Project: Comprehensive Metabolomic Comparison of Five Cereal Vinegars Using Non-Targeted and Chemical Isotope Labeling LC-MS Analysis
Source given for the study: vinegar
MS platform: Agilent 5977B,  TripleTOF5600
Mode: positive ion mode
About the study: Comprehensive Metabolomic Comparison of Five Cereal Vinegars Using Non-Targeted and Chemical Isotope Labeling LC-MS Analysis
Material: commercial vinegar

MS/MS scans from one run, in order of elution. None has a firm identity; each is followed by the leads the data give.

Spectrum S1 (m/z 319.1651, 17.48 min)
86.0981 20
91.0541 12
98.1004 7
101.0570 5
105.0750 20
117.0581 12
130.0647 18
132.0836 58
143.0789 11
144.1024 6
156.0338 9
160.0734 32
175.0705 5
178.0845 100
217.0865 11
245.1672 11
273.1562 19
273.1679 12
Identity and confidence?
Ion formula C17H23N2O4+; adduct and structure open.

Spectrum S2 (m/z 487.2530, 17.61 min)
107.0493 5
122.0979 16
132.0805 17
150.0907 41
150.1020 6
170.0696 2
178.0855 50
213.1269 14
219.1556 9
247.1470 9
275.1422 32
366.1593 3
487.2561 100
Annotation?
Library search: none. No formula scored well. Low-mass fragments fit 132.0805 C9H10N+, 122.0979 C8H12N+.

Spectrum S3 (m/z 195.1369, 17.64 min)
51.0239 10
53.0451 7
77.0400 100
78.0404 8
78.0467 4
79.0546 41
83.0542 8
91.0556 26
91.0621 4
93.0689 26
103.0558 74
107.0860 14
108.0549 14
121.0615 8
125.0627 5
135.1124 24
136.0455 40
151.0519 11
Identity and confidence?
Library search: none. No formula scored well. Low-mass fragments fit 107.0860 C8H11+, 79.0546 C6H7+.

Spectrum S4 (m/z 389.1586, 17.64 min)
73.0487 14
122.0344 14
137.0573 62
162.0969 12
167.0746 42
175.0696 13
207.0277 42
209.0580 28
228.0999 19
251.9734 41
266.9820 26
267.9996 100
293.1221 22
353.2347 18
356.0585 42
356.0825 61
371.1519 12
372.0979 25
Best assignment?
Best ion formula, uncertain: C21H25O7+. Some main peaks are unassigned, so the spectrum may be mixed.

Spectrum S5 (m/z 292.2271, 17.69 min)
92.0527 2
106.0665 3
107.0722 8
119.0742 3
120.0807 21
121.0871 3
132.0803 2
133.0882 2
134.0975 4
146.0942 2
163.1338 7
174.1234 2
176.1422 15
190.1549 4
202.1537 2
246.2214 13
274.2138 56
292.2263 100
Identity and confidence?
Best ion formula, uncertain: C18H30NO2+. A better scan would help confirm this.

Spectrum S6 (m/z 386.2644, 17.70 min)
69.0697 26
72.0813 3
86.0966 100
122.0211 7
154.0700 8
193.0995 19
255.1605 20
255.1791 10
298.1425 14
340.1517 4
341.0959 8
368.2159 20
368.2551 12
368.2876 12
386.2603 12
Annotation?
Best ion formula, uncertain: C19H36N3O5+.
Peaks: 368.2551 C19H34N3O4+ | 255.1605 C14H23O4+ | 86.0966 C5H12N+ | 69.0697 C5H9+

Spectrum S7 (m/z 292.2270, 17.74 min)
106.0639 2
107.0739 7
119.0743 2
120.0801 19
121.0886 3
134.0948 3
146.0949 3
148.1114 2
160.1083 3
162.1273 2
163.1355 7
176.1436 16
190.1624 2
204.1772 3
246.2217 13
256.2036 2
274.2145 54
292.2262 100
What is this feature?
C18H30NO2+; most likely C18H29NO2 as [M+H]+. No structure assigned.
Peaks: 292.2262 precursor | 246.2217 C17H28N+ | 176.1436 C12H18N+ | 163.1355 C11H17N+• | 120.0801 C8H10N+ | 107.0739 C7H9N+•

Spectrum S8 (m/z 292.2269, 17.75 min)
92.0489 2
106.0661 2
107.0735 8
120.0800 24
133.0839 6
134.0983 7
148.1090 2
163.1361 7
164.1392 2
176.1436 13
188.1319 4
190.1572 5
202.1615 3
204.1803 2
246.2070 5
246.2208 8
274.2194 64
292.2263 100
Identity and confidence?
Best ion formula, uncertain: C18H30NO2+. A better scan would help confirm this.
